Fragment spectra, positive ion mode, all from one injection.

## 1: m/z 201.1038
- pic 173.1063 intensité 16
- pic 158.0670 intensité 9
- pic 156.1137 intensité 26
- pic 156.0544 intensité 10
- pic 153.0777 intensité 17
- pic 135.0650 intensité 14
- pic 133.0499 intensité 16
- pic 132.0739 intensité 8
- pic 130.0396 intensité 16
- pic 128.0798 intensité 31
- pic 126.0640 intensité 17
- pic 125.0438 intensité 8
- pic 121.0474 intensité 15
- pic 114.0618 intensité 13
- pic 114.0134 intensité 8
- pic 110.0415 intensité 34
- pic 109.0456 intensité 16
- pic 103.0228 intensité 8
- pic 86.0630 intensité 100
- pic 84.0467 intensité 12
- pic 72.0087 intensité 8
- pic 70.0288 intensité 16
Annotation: Low-mass fragments fit 70.0288 C3H4NO+. No confident formula. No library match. RT 0.6 min.

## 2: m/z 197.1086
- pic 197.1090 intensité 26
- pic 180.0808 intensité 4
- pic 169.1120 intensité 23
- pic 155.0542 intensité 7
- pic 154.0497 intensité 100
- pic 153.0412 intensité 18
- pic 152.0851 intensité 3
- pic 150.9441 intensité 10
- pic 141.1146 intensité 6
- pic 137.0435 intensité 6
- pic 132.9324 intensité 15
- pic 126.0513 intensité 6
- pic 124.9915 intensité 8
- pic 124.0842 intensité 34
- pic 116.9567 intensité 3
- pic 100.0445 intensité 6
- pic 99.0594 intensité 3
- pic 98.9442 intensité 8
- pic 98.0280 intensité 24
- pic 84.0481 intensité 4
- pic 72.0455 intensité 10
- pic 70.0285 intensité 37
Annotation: No confident formula. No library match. RT 0.0 min.

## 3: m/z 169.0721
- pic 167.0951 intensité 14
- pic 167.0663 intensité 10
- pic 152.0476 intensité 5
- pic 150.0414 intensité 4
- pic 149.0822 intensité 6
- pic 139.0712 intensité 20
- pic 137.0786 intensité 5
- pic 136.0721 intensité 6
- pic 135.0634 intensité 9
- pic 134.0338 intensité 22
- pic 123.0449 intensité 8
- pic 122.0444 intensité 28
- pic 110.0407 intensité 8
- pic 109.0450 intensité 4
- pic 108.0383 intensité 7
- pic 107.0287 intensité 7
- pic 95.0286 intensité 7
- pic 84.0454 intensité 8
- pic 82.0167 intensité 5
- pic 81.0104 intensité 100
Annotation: Best ion formula, uncertain: C6H9N4O2+. Another ion of the same compound would help confirm this. Some main peaks are unassigned, so the spectrum may be mixed. RT 0.2 min.

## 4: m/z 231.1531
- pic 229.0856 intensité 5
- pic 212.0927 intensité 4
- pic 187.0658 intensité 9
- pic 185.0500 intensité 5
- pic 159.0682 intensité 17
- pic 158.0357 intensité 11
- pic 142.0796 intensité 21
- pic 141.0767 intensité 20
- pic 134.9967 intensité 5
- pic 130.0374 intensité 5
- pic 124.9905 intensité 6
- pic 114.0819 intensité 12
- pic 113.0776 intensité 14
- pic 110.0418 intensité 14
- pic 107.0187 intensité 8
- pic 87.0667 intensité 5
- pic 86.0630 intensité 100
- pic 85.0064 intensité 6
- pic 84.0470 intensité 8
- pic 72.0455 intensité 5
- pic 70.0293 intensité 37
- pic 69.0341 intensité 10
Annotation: Low-mass fragments fit 70.0293 C3H4NO+. No confident formula. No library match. RT 0.6 min.

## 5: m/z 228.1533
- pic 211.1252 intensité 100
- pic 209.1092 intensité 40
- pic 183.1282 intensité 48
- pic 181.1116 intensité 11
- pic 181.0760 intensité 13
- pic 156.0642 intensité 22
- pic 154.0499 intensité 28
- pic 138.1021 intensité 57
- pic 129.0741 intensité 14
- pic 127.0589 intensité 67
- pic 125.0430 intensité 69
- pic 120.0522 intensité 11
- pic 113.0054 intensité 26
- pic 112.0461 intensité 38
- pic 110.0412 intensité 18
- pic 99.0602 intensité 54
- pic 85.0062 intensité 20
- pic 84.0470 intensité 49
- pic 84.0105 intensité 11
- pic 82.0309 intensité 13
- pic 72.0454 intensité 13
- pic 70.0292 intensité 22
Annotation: Precursor loses NH3 to 211.1252. Low-mass fragments fit 138.1021 C7H12N3+. No confident formula. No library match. RT 0.4 min.

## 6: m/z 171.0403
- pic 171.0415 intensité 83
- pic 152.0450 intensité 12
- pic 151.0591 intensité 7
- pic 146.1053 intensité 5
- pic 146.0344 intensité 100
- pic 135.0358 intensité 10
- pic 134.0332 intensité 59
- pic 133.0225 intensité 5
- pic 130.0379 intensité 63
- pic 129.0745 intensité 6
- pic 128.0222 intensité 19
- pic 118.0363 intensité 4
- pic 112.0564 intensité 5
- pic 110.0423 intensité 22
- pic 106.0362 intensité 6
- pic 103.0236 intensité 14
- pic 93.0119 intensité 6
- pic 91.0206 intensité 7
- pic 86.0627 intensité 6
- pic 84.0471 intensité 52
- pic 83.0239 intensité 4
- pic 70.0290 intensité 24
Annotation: Low-mass fragments fit 70.0290 C3H4NO+. No confident formula. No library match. RT 0.3 min.

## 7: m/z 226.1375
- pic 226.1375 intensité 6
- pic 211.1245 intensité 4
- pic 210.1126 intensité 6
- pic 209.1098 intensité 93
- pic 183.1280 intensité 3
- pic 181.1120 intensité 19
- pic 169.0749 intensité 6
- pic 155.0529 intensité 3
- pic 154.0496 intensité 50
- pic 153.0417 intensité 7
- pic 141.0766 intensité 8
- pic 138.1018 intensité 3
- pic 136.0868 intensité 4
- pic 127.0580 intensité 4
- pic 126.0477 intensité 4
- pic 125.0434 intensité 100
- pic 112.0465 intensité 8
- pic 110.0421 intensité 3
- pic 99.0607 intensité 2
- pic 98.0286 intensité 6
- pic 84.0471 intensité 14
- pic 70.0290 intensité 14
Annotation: Precursor loses NH3 to 209.1098. No confident formula. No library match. RT 0.3 min.

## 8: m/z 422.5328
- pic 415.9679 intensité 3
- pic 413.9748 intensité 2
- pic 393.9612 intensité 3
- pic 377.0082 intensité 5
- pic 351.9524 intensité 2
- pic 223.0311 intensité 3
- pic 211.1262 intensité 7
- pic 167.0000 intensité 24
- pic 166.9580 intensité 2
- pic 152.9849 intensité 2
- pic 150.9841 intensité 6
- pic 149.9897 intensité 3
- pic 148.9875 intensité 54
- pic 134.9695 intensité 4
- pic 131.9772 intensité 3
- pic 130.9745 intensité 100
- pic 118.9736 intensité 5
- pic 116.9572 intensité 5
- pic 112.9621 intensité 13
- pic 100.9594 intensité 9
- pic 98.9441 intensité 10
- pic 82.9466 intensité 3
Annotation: Likely inorganic or metal-containing ion. Confidence 0.80. RT 0.2 min.

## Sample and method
Species named by the depositors: Skin microbe isolates
MS platform: impact HD
Setting: human skin isolate
Extract: SPE HLB, 100% MeOH elution
Medium: TSB
Material: culture extract of skin isolate
Title: Human Skin Microbiome Isolates
Repository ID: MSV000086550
